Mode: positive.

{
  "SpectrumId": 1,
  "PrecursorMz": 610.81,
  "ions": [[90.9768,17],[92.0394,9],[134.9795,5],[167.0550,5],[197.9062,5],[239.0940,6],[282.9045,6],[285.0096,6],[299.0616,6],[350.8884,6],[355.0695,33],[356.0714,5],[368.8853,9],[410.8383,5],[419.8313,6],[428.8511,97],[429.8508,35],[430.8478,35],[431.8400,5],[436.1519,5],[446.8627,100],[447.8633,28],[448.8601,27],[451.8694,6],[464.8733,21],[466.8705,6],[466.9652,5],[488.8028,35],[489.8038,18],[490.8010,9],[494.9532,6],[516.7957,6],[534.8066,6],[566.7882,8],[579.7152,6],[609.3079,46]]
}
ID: Likely inorganic or metal-containing ion. Estimated probability 0.80. Retention time: 9.6 min.

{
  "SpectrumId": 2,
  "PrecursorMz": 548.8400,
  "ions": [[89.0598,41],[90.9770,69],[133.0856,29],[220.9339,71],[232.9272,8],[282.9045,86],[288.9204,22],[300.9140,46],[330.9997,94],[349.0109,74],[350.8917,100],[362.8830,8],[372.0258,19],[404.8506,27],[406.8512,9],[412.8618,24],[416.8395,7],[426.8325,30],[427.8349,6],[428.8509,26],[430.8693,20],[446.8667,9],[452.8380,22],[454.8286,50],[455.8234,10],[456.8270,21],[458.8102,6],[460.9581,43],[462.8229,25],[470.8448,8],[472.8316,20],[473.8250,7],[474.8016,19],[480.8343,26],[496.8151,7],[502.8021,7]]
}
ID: Likely inorganic or metal-containing ion. Estimated probability 0.80. Retention time: 9.7 min.

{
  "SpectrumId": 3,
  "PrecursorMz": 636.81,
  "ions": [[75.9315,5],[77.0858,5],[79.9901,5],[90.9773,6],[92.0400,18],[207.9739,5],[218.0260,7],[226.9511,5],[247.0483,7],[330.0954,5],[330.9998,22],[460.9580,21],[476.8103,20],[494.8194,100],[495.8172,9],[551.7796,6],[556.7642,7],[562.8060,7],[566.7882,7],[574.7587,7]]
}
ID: Likely inorganic or metal-containing ion. Estimated probability 0.65. Retention time: 9.7 min.

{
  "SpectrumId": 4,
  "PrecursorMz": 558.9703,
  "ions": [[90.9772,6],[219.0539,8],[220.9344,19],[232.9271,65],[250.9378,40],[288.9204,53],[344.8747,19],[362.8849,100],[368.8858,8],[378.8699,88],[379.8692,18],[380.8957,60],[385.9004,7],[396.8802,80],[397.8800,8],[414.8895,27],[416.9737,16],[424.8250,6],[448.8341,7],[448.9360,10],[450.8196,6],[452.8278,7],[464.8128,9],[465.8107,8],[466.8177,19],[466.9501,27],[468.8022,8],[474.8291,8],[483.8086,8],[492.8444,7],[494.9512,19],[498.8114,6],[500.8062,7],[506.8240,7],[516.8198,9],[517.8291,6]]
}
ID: Likely inorganic or metal-containing ion. Estimated probability 0.80. Retention time: 9.7 min.

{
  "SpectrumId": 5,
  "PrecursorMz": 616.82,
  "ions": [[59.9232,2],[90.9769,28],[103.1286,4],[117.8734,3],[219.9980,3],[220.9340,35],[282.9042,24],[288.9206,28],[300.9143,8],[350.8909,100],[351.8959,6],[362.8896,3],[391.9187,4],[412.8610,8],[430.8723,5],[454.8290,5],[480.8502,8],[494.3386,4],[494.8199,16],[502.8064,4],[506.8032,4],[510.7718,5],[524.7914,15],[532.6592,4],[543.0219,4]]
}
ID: Likely inorganic or metal-containing ion. Estimated probability 0.80. Retention time: 9.8 min.

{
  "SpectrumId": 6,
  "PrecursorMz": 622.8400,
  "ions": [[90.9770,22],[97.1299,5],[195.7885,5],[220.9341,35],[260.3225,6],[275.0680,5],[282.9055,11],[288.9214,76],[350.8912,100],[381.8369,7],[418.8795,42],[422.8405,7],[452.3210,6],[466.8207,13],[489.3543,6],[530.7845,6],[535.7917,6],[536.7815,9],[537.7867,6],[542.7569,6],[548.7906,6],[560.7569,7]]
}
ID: Likely inorganic or metal-containing ion. Estimated probability 0.80. Retention time: 9.9 min.

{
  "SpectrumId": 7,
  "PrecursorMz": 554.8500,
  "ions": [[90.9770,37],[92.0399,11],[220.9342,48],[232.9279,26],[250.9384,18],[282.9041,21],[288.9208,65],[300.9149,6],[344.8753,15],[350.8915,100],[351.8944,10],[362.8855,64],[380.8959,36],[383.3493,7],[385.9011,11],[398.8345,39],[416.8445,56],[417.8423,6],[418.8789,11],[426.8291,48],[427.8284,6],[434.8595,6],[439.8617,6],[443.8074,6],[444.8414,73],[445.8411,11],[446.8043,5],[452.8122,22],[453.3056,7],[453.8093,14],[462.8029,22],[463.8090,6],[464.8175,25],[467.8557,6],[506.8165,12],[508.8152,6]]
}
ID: Likely inorganic or metal-containing ion. Estimated probability 0.80. Retention time: 10.0 min.

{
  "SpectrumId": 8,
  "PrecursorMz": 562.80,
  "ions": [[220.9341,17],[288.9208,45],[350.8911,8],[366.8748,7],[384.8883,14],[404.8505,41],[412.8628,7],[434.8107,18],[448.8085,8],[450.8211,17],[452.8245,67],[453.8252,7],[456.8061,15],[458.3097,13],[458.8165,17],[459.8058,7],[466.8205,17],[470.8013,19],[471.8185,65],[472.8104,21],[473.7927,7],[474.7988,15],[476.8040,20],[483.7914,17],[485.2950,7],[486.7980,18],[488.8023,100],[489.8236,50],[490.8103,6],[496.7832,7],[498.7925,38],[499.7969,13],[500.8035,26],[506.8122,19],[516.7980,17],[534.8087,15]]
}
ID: Likely inorganic or metal-containing ion. Estimated probability 0.80. Retention time: 10.0 min.

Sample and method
Organism: Nostoc punctiforme
MS platform: Q Exactive
Preparation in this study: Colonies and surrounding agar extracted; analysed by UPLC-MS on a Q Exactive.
Strain: ATCC 29133 (PCC 73102)
Extract: colony and surrounding agar
Genotype: pks2 knockout
Study: Nostoc punctiforme ATCC 29133
